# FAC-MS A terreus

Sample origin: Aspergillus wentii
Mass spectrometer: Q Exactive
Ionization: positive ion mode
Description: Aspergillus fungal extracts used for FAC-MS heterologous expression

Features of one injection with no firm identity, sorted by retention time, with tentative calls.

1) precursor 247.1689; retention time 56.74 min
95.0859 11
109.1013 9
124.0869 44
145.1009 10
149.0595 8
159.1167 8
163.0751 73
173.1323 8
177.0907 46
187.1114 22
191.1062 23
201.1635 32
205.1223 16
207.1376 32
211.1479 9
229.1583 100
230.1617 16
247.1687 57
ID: Fragments with one fitting formula: 173.1323 C13H17+, 159.1167 C12H15+, 145.1009 C11H13+, 109.1013 C8H13+.

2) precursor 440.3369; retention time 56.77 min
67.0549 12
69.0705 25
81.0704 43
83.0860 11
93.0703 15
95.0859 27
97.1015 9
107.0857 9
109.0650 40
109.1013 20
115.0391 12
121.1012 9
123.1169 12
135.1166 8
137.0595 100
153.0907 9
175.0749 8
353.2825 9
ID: Fragments with one fitting formula: 137.0595 C8H9O2+, 135.1166 C10H15+, 123.1169 C9H15+, 121.1012 C9H13+, 115.0391 C5H7O3+, 109.1013 C8H13+, 109.0650 C7H9O+, 107.0857 C8H11+, 97.1015 C7H13+, 95.0859 C7H11+.

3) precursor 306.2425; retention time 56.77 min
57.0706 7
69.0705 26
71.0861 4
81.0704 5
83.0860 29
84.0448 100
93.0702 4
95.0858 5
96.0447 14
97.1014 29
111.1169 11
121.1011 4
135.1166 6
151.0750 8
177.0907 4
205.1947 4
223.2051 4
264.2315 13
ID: Fragments with one fitting formula: 135.1166 C10H15+, 111.1169 C8H15+, 97.1014 C7H13+, 96.0447 C5H6NO+.

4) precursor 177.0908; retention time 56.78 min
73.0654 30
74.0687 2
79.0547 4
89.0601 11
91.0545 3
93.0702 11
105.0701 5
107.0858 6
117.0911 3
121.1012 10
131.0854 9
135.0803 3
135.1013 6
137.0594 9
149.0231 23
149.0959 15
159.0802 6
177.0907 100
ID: Fragments with one fitting formula: 149.0959 C10H13O+, 135.0803 C9H11O+, 131.0854 C10H11+, 121.1012 C9H13+, 107.0858 C8H11+, 105.0701 C8H9+, 93.0702 C7H9+, 91.0545 C7H7+, 89.0601 C4H9O2+. Commonly read as 89.0601 (polyethylene glycol unit), though other structures fit.

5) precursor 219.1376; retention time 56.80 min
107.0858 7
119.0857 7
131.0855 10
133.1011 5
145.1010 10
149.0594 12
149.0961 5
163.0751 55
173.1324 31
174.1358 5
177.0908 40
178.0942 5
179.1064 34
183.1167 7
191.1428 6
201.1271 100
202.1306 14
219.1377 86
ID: Fragments with one fitting formula: 173.1324 C13H17+, 149.0961 C10H13O+, 145.1010 C11H13+, 133.1011 C10H13+, 131.0855 C10H11+, 119.0857 C9H11+, 107.0858 C8H11+.

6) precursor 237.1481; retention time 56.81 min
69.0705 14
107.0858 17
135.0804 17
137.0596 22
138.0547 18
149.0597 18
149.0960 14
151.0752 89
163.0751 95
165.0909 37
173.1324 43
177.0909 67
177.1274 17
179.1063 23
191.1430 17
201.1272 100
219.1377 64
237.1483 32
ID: Fragments with one fitting formula: 173.1324 C13H17+, 165.0909 C10H13O2+, 151.0752 C9H11O2+, 149.0960 C10H13O+, 137.0596 C8H9O2+, 135.0804 C9H11O+, 107.0858 C8H11+.

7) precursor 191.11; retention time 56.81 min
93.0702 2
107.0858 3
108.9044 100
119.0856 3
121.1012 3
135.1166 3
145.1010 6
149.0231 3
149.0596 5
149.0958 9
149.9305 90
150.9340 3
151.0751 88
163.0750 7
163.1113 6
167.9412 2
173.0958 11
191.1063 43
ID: Unknown.

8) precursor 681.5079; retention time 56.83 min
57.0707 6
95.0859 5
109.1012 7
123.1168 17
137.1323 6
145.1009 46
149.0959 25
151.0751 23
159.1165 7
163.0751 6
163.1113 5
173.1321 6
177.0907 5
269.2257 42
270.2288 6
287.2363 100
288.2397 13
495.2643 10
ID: Fragments with one fitting formula: 173.1321 C13H17+, 163.1113 C11H15O+, 159.1165 C12H15+, 149.0959 C10H13O+, 145.1009 C11H13+, 137.1323 C10H17+, 123.1168 C9H15+, 109.1012 C8H13+.
